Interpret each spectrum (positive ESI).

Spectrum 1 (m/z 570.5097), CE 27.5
55.0552 13 C4H7+
56.0504 6 C3H6N+
57.0708 9 C4H9+
60.0453 97 C2H6NO+
67.0551 23 C5H7+
69.0708 21 C5H9+
72.0452 7 C3H6NO+
79.0550 15 C6H7+
81.0706 25 C6H9+
83.0863 13 C6H11+
89.0604 8
91.0549 14 C7H7+
93.0706 13 C7H9+
94.0657 7 C6H8N+
95.0862 21 C7H11+
97.1020 6 C7H13+
105.0703 9 C8H9+
109.1017 8 C8H13+
119.0857 10 C9H11+
121.1016 8 C9H13+
245.2262 6 C18H29+
262.2533 43 C18H32N+
263.2369 7 C18H31O+
272.2587 11 C16H34NO2+
280.2637 36 C18H34NO+
298.2744 17 C18H36NO2+
534.4883 23 C34H64NO3+ (2 H2O lost)
552.4991 100 C34H66NO4+ (H2O lost)
ID: Likely formula C34H67NO5 ([M+H]+, ion C34H68NO5+). Confidence 0.98.

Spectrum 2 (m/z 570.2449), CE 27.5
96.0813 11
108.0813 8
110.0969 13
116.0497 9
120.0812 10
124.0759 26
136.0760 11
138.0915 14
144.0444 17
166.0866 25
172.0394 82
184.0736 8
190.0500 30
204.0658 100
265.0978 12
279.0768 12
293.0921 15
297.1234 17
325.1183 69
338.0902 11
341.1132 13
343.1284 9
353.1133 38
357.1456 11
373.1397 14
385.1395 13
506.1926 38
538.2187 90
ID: Neutral losses: CH4O to 538.2187. Fragments with one fitting formula: 166.0866 C9H12NO2+, 144.0444 C9H6NO+, 138.0915 C8H12NO+, 136.0760 C8H10NO+, 124.0759 C7H10NO+, 120.0812 C8H10N+, 116.0497 C8H6N+, 110.0969 C7H12N+, 108.0813 C7H10N+, 96.0813 C6H10N+. Formula candidates: C29H36N3O9+ (score 0.34, explains 100%). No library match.

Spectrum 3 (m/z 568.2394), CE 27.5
81.0342 9 C5H5O+
85.0291 20 C4H5O2+
97.0291 8 C5H5O2+
107.0497 9 C7H7O+
115.0547 11 C9H7+
117.0703 14 C9H9+
129.0701 8 C10H9+
131.0494 8 C9H7O+
137.0598 97 C8H9O2+
143.0490 9 C10H7O+
145.0649 30 C10H9O+
160.0527 14 C10H8O2+•
167.0706 37 C9H11O3+
173.0600 45 C11H9O2+
175.0756 96 C11H11O2+
187.0756 36 C12H11O2+
189.0913 9 C12H13O2+
190.0624 20 C11H10O3+•
203.0703 8 C12H11O3+
205.0862 100 C12H13O3+
217.0860 36 C13H13O3+
235.0967 53 C13H15O4+
247.0973 10 C14H15O4+
265.1070 37 C14H17O5+
300.0989 8
341.1383 8 C20H21O5+
353.1371 14
371.1485 22
ID: Tentatively Isoeucommin A, COc1cc(C2OCC3C(c4cc(OC)c(O)c(OC)c4)OCC23)ccc1OC1OC(CO)C(O)C(O)C1O or a related isomer (C27H34O12, [M+NH4]+). Likely class: Lignan glycosides. Confidence 0.52.
Structure candidates for C27H34O12 [M+NH4]+, most likely first: Isoeucommin A, COc1cc(C2OCC3C(c4cc(OC)c(O)c(OC)c4)OCC23)ccc1OC1OC(CO)C(O)C(O)C1O, p=0.26; Eucommin A, COc1cc(C2OCC3C(c4cc(OC)c(OC5OC(CO)C(O)C(O)C5O)c(OC)c4)OCC23)ccc1O, p=0.11; something else, p=0.63

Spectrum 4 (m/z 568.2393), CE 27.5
69.9536 8
70.0658 7
81.0343 10 C5H5O+
85.0292 17 C4H5O2+
107.0499 9 C7H7O+
115.0548 10 C9H7+
117.0703 15 C9H9+
129.0701 8 C10H9+
137.0598 74 C8H9O2+
145.0649 28 C10H9O+
157.0647 8 C11H9O+
160.0518 11 C10H8O2+•
163.0391 8 C9H7O3+
167.0705 40 C9H11O3+
173.0599 40 C11H9O2+
175.0756 100 C11H11O2+
187.0755 35 C12H11O2+
190.0626 21 C11H10O3+•
205.0862 89 C12H13O3+
217.0862 34 C13H13O3+
235.0968 46 C13H15O4+
247.0968 8 C14H15O4+
265.1072 34 C14H17O5+
299.1028 10
341.1381 7
353.1390 11
371.1500 27 C21H23O6+ (C6H15NO6 lost)
373.1410 15
ID: Tentatively Isoeucommin A, COc1cc(C2OCC3C(c4cc(OC)c(O)c(OC)c4)OCC23)ccc1OC1OC(CO)C(O)C(O)C1O or a related isomer (C27H34O12, [M+NH4]+). Likely class: Lignan glycosides. Confidence 0.52.
Structure candidates for C27H34O12 [M+NH4]+, most likely first: Isoeucommin A, COc1cc(C2OCC3C(c4cc(OC)c(O)c(OC)c4)OCC23)ccc1OC1OC(CO)C(O)C(O)C1O, p=0.26; Eucommin A, COc1cc(C2OCC3C(c4cc(OC)c(OC5OC(CO)C(O)C(O)C5O)c(OC)c4)OCC23)ccc1O, p=0.11; something else, p=0.63

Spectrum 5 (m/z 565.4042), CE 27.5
67.0551 14 C5H7+
79.0549 13 C6H7+
81.0706 21 C6H9+
91.0548 24 C7H7+
93.0705 24 C7H9+
95.0861 18 C7H11+
105.0704 41 C8H9+
107.0860 25 C8H11+
119.0858 44 C9H11+
121.1015 35 C9H13+
131.0857 19 C10H11+
133.1013 30 C10H13+
143.0856 19 C11H11+
145.1012 28 C11H13+
157.1013 30 C12H13+
159.1169 17 C12H15+
167.1066 15 C10H15O2+
169.1014 17 C13H13+
171.1170 19 C13H15+
173.1327 16 C13H17+
183.1172 14 C14H15+
185.1327 15 C14H17+
195.1172 13 C15H15+
197.1326 13 C15H17+
209.1328 16 C16H17+
221.1541 16 C14H21O2+
547.3931 17 C40H51O+ (H2O lost)
565.4043 100 C40H53O2+ precursor
ID: Tentatively CC(C#CC1=C(C)CC(O)CC1(C)C)=CC=CC(C)=CC=CC=C(C)C=CC=C(C)C#CC1C(C)=CC(O)CC1(C)C or a related isomer (C40H52O2, [M+H]+). Likely class: Prenol lipids. Confidence 0.51.
Structure candidates, most likely first: violaxanthin, CC(C=CC=C(C)C=CC12OC1(C)CC(O)CC2(C)C)=CC=CC=C(C)C=CC=C(C)C=CC12OC1(C)CC(O)CC2(C)C as [M+H-2H2O]+, p=0.05; CC(C#CC1=C(C)CC(O)CC1(C)C)=CC=CC(C)=CC=CC=C(C)C=CC=C(C)C#CC1C(C)=CC(O)CC1(C)C as [M+H]+, p=0.05; something else, p=0.90

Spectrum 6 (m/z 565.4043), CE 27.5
67.0551 18 C5H7+
79.0550 18 C6H7+
81.0706 18 C6H9+
91.0549 30 C7H7+
93.0705 33 C7H9+
95.0861 26 C7H11+
105.0704 50 C8H9+
107.0860 29 C8H11+
109.1017 17 C8H13+
119.0859 50 C9H11+
121.1015 34 C9H13+
131.0858 19 C10H11+
133.1014 31 C10H13+
142.0780 15 C11H10+•
143.0856 26 C11H11+
145.1013 32 C11H13+
157.1014 34 C12H13+
159.1171 15 C12H15+
165.0913 20 C10H13O2+
169.1014 21 C13H13+
171.1171 20 C13H15+
173.1327 18 C13H17+
185.1328 15 C14H17+
195.1172 19 C15H15+
207.1176 15 C16H15+
209.1328 19 C16H17+
221.1543 42 C14H21O2+
565.4045 100 C40H53O2+ precursor
ID: Tentatively CC(C#CC1=C(C)CC(O)CC1(C)C)=CC=CC(C)=CC=CC=C(C)C=CC=C(C)C#CC1C(C)=CC(O)CC1(C)C or a related isomer (C40H52O2, [M+H]+). Likely class: Prenol lipids. Confidence 0.51.
Structure candidates, most likely first: violaxanthin, CC(C=CC=C(C)C=CC12OC1(C)CC(O)CC2(C)C)=CC=CC=C(C)C=CC=C(C)C=CC12OC1(C)CC(O)CC2(C)C as [M+H-2H2O]+, p=0.05; CC(C#CC1=C(C)CC(O)CC1(C)C)=CC=CC(C)=CC=CC=C(C)C=CC=C(C)C#CC1C(C)=CC(O)CC1(C)C as [M+H]+, p=0.05; something else, p=0.90

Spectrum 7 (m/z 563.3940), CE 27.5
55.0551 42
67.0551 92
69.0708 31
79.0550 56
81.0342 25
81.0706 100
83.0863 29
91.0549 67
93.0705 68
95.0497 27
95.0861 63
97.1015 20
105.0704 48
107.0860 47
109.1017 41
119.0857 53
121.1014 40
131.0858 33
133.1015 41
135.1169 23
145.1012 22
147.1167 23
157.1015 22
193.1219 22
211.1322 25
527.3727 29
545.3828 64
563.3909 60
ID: Neutral losses: 2 H2O to 527.3727. Fragments with one fitting formula: 157.1015 C12H13+, 145.1012 C11H13+, 135.1169 C10H15+, 133.1015 C10H13+, 131.0858 C10H11+, 121.1014 C9H13+, 119.0857 C9H11+, 109.1017 C8H13+, 107.0860 C8H11+, 105.0704 C8H9+, 97.1015 C7H13+, 95.0861 C7H11+, 95.0497 C6H7O+, 93.0705 C7H9+, 91.0549 C7H7+. Commonly read as 91.0549 (benzyl or tropylium), though other structures fit. No confident formula. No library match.

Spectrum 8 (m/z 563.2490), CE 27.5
85.0290 5 C4H5O2+
89.0392 6 C7H5+
117.0340 18 C8H5O+
119.0859 5 C9H11+
145.0285 47 C9H5O2+
147.0443 12 C9H7O2+
149.0600 6 C9H9O2+
163.0393 12 C9H7O3+
177.0548 100 C10H9O3+
207.1383 5 C13H19O2+
267.0657 6 C16H11O4+
297.0757 7 C17H13O5+
339.1084 6 C16H19O8+
417.1189 4 C21H21O9+ (C8H18O2 lost)
ID: Likely formula C29H38O11 ([M+H]+, ion C29H39O11+). Confidence 0.85.

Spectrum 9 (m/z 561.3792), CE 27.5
55.0552 46 C4H7+
67.0551 75 C5H7+
69.0707 19 C5H9+
79.0550 51 C6H7+
81.0706 72 C6H9+
83.0862 22 C6H11+
91.0548 45 C7H7+
93.0705 58 C7H9+
95.0861 45 C7H11+
97.1017 34 C7H13+
105.0704 38 C8H9+
107.0861 39 C8H11+
109.1016 27 C8H13+
117.0703 19 C9H9+
119.0858 32 C9H11+
121.1016 20 C9H13+
125.0962 24 C8H13O+
131.0857 34 C10H11+
133.1016 23 C10H13+
145.1013 27 C11H13+
189.1122 19 C9H17O4+
227.1279 31 C12H19O4+
261.2211 20 C18H29O+
299.2368 23 C21H31O+
317.2474 19 C21H33O2+
525.3582 25 C33H49O5+ (2 H2O lost)
543.3680 100 C33H51O6+ (H2O lost)
561.3804 54 C33H53O7+ precursor
ID: Likely formula C33H52O7 ([M+H]+, ion C33H53O7+). Confidence 0.74.

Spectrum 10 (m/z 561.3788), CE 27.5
55.0551 49 C4H7+
67.0551 78 C5H7+
69.0707 24 C5H9+
79.0550 51 C6H7+
81.0706 71 C6H9+
83.0863 24 C6H11+
91.0549 44 C7H7+
93.0705 55 C7H9+
95.0861 48 C7H11+
97.1018 31 C7H13+
105.0704 40 C8H9+
107.0860 38 C8H11+
109.1016 29 C8H13+
117.0702 23 C9H9+
119.0859 32 C9H11+
121.1016 22 C9H13+
125.0964 26 C8H13O+
131.0859 35 C10H11+
133.1013 27 C10H13+
135.1171 26 C10H15+
145.1014 33 C11H13+
159.1172 23 C12H15+
189.1124 19 C9H17O4+
227.1279 45 C12H19O4+
283.1540 19 C15H23O5+
525.3571 20
543.3683 100 C33H51O6+ (H2O lost)
561.3793 60 C33H53O7+ precursor
ID: Likely formula C33H52O7 ([M+H]+, ion C33H53O7+). Confidence 0.74.

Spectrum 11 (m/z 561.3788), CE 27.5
55.0551 47 C4H7+
67.0551 81 C5H7+
69.0707 23 C5H9+
79.0549 55 C6H7+
81.0706 72 C6H9+
83.0863 22 C6H11+
91.0548 51 C7H7+
93.0705 54 C7H9+
95.0861 47 C7H11+
97.1018 41 C7H13+
105.0703 52 C8H9+
107.0860 42 C8H11+
109.1015 32 C8H13+
117.0702 20 C9H9+
119.0859 37 C9H11+
121.1015 22 C9H13+
125.0964 23 C8H13O+
131.0859 31 C10H11+
133.1014 27 C10H13+
135.1168 25 C10H15+
145.1013 31 C11H13+
147.1170 22 C11H15+
163.1118 18 C11H15O+
227.1281 33 C12H19O4+
299.2371 21 C21H31O+
525.3588 24 C33H49O5+ (2 H2O lost)
543.3690 100 C33H51O6+ (H2O lost)
561.3788 61 C33H53O7+ precursor
ID: Likely formula C33H52O7 ([M+H]+, ion C33H53O7+). Confidence 0.74.

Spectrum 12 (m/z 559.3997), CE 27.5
55.0551 31 C4H7+
67.0551 100 C5H7+
69.0707 20 C5H9+
79.0550 96 C6H7+
81.0706 93 C6H9+
91.0549 75 C7H7+
93.0705 100 C7H9+
95.0497 23 C6H7O+
95.0862 65 C7H11+
105.0704 54 C8H9+
107.0860 36 C8H11+
109.1016 22 C8H13+
119.0858 35 C9H11+
121.1015 22 C9H13+
129.0704 17 C10H9+
131.0857 18 C10H11+
133.1013 16 C10H13+
135.1172 17 C10H15+
145.1015 25 C11H13+
147.1170 42 C11H15+
161.1327 17 C12H17+
171.1169 31 C13H15+
207.1385 26 C13H19O2+
261.2217 15 C18H29O+
281.1752 45 C16H25O4+
335.2585 59 C21H35O3+
541.3895 83 C34H53O5+ (H2O lost)
559.3951 18 C34H55O6+ precursor
ID: Best ion formula, uncertain: C34H55O6+. Confidence 0.81.

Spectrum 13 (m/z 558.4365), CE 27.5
55.0551 20 C4H7+
57.0343 19 C3H5O+
57.0708 46 C4H9+
67.0550 33 C5H7+
69.0706 14 C5H9+
71.0863 29 C5H11+
79.0550 25 C6H7+
81.0343 46 C5H5O+
81.0706 37 C6H9+
83.0864 31 C6H11+
85.0292 19 C4H5O2+
85.1018 14 C6H13+
89.0604 19
91.0548 23 C7H7+
93.0705 18 C7H9+
95.0497 24 C6H7O+
95.0862 28 C7H11+
105.0704 26 C8H9+
119.0858 14 C9H11+
147.1173 14 C11H15+
157.1013 15 C12H13+
193.1227 40 C12H17O2+
211.1331 69 C12H19O3+
267.1600 20 C15H23O4+
284.2659 15
285.1696 76 C15H25O5+
313.2738 100 C19H37O3+
523.4001 65 C31H55O6+ (H2O + NH3 lost)
ID: Best ion formula, uncertain: C31H60NO7+.

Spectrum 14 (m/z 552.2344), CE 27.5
96.0813 4 C6H10N+
110.0969 6 C7H12N+
120.0813 4 C8H10N+
136.0759 5 C8H10NO+
138.0914 9 C8H12NO+
166.0866 9 C9H12NO2+
237.1024 7 C15H13N2O+
239.1181 3 C15H15N2O+
249.1023 5 C16H13N2O+
251.1178 5 C16H15N2O+
253.0971 5 C15H13N2O2+
265.0974 9 C16H13N2O2+
267.1135 4 C16H15N2O2+
279.0767 3 C16H11N2O3+
279.1126 8 C17H15N2O2+
283.1080 7 C16H15N2O3+
293.1282 4 C18H17N2O2+
311.1024 6 C17H15N2O4+
326.1265 4 C18H18N2O4+•
327.1341 8 C18H19N2O4+
335.1026 5 C19H15N2O4+
339.1341 42 C19H19N2O4+
355.1291 9 C19H19N2O5+ (C10H15NO3 lost)
367.1293 13 C20H19N2O5+ (C9H15NO3 lost)
387.1553 4 C20H23N2O6+ (C9H11NO2 lost)
399.1559 6 C21H23N2O6+ (C8H11NO2 lost)
520.2090 29 C28H30N3O7+ (CH4O lost)
552.2344 100 C29H34N3O8+ precursor
ID: Likely formula C29H33N3O8 ([M+H]+, ion C29H34N3O8+). Likely class: Tetrapyrroles and derivatives. Confidence 0.73.

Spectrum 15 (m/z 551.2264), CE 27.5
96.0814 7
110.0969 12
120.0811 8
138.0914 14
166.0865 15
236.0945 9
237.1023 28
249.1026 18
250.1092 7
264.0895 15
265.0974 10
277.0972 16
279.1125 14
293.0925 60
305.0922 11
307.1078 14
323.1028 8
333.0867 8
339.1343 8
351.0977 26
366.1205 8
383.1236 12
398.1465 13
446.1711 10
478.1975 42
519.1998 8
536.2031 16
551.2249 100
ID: Fragments with one fitting formula: 138.0914 C8H12NO+, 120.0811 C8H10N+, 110.0969 C7H12N+, 96.0814 C6H10N+. No confident formula. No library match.

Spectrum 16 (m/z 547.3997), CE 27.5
55.0551 31 C4H7+
67.0551 85 C5H7+
69.0707 22 C5H9+
79.0549 42 C6H7+
81.0342 50 C5H5O+
81.0706 82 C6H9+
83.0863 28 C6H11+
85.0291 19 C4H5O2+
91.0549 37 C7H7+
93.0705 37 C7H9+
95.0498 26 C6H7O+
95.0861 57 C7H11+
97.1017 11 C7H13+
105.0703 29 C8H9+
107.0860 20 C8H11+
109.1017 22 C8H13+
119.0859 24 C9H11+
121.1015 18 C9H13+
123.1171 12 C9H15+
131.0856 12 C10H11+
133.1013 15 C10H13+
147.1170 14 C11H15+
157.1016 13 C12H13+
193.1225 43 C12H17O2+
211.1331 43 C12H19O3+
267.1598 14 C15H23O4+
529.3895 26 C33H53O5+ (H2O lost)
547.4000 100 C33H55O6+ precursor
ID: Best ion formula, uncertain: C33H55O6+. Confidence 0.85.

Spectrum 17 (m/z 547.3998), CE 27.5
55.0551 30 C4H7+
67.0551 83 C5H7+
69.0707 19 C5H9+
79.0550 42 C6H7+
81.0342 51 C5H5O+
81.0706 88 C6H9+
83.0499 10 C5H7O+
83.0863 28 C6H11+
85.0291 22 C4H5O2+
91.0549 42 C7H7+
93.0705 35 C7H9+
95.0498 24 C6H7O+
95.0861 58 C7H11+
105.0704 29 C8H9+
107.0861 18 C8H11+
109.1017 22 C8H13+
111.0809 11 C7H11O+
119.0860 26 C9H11+
121.1015 18 C9H13+
131.0859 11 C10H11+
133.1014 16 C10H13+
147.1171 15 C11H15+
157.1016 13 C12H13+
175.1124 13 C12H15O+
193.1226 43 C12H17O2+
211.1331 52 C12H19O3+
529.3892 19 C33H53O5+ (H2O lost)
547.4002 100 C33H55O6+ precursor
ID: Best ion formula, uncertain: C33H55O6+. Confidence 0.85.

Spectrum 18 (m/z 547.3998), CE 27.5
55.0551 51 C4H7+
67.0551 98 C5H7+
69.0707 43 C5H9+
72.0452 70
79.0550 51 C6H7+
81.0342 54 C5H5O+
81.0706 100 C6H9+
83.0862 33 C6H11+
91.0549 48 C7H7+
93.0705 58 C7H9+
95.0497 43 C6H7O+
95.0862 75 C7H11+
97.1019 30 C7H13+
105.0704 40 C8H9+
107.0860 38 C8H11+
109.1016 40 C8H13+
119.0859 33 C9H11+
121.1015 28 C9H13+
131.0859 21 C10H11+
133.1013 23 C10H13+
147.1169 18 C11H15+
193.1227 26 C12H17O2+
267.1593 49 C15H23O4+
303.2677 17
337.2735 43 C21H37O3+
455.3532 24 C30H47O3+ (C3H8O3 lost)
529.3889 81 C33H53O5+ (H2O lost)
547.3994 90 C33H55O6+ precursor
ID: Best ion formula, uncertain: C33H55O6+. Confidence 0.85.

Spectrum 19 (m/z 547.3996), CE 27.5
55.0552 44 C4H7+
57.0344 14 C3H5O+
67.0551 83 C5H7+
69.0707 34 C5H9+
79.0550 50 C6H7+
81.0342 43 C5H5O+
81.0706 79 C6H9+
83.0863 34 C6H11+
91.0549 42 C7H7+
93.0704 50 C7H9+
95.0498 35 C6H7O+
95.0862 61 C7H11+
97.1018 23 C7H13+
105.0704 35 C8H9+
107.0860 32 C8H11+
109.1017 32 C8H13+
119.0858 29 C9H11+
121.1017 21 C9H13+
131.0858 20 C10H11+
133.1016 15 C10H13+
135.1170 16 C10H15+
145.1013 16 C11H13+
193.1228 20 C12H17O2+
267.1592 39 C15H23O4+
337.2737 31 C21H37O3+
455.3499 19
529.3885 67 C33H53O5+ (H2O lost)
547.3998 100 C33H55O6+ precursor
ID: Best ion formula, uncertain: C33H55O6+. Confidence 0.85.

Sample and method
Species named by the depositors: Perilla frutescens
Acquired on: Q Exactive
Title: Reference metabolome of Perilla frutescens, several tissues, redundant spectra removed
